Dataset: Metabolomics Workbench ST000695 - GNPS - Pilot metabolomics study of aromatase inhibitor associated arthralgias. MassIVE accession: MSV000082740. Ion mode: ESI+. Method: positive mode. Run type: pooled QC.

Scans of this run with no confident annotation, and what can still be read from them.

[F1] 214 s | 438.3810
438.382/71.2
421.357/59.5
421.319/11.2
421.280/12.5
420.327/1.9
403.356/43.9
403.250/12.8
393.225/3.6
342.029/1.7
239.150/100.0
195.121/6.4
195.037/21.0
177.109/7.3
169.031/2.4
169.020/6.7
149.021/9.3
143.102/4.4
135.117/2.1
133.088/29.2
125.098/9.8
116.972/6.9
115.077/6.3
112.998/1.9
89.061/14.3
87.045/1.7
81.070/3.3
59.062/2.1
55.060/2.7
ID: Precursor loses NH3 to 421.357. Fragments with one fitting formula: 115.077 C6H11O2+.

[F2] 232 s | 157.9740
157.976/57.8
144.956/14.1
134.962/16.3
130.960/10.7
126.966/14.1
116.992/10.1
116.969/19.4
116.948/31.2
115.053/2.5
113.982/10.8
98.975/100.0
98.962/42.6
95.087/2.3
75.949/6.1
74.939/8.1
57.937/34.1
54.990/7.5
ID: Likely inorganic or metal-containing ion. Confidence 0.80.

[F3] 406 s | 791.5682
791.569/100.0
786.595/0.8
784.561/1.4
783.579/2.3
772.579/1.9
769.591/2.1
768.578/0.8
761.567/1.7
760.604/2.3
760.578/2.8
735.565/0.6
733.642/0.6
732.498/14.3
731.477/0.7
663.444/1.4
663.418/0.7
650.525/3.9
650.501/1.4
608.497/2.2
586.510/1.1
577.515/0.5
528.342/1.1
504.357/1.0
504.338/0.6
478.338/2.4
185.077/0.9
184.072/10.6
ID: A weak lead: SM 38:4;O3, C43H81N2O7P, [M+Na]+. Confidence 0.59.
Annotated peaks: 504.338 C24H52NNaO6P+; 663.444 C35H65N2NaO6P+; 732.498 C40H72NNaO7P+; 735.565 C42H81NaO6P+; 791.569 C43H81N2NaO7P+ (precursor)

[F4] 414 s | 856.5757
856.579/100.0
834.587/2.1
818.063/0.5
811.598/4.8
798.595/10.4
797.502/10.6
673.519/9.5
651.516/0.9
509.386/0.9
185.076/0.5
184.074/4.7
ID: Likely formula C48H84NO8P ([M+Na]+, ion C48H84NNaO8P+). Class: Glycerophospholipids. Confidence 0.89.
Annotated peaks: 797.502 C45H75NaO8P+; 856.579 C48H84NNaO8P+ (precursor)

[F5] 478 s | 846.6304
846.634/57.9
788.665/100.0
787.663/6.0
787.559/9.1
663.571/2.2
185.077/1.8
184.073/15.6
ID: Tentative composition C48H90NNaO7P+. This ion alone may not settle the call. Some main peaks are unassigned, so the spectrum may be mixed.

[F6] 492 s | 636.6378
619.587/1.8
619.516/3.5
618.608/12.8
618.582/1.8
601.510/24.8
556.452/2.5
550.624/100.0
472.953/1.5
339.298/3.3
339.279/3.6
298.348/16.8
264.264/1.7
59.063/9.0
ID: Tentative formulas, best first: C45H82N+ (score 0.21, explains 46%).

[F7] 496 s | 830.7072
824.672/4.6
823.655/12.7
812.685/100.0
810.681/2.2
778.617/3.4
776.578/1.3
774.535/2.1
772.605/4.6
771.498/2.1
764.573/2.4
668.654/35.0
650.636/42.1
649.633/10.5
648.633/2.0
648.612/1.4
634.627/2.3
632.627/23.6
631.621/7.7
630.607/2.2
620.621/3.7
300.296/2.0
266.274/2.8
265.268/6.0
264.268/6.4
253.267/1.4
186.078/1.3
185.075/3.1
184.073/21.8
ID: The ion is C48H96NO9+. Confidence 0.92.
Annotated peaks: 264.268 C18H34N+; 649.633 C46H81O+; 668.654 C42H86NO4+

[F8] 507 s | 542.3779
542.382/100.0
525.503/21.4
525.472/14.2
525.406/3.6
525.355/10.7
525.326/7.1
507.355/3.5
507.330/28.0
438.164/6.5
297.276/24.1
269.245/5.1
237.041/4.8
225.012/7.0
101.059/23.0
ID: Precursor loses NH3 to 525.355. Tentative formulas, best first: C26H57NO8P+ (score 0.08, explains 59%).
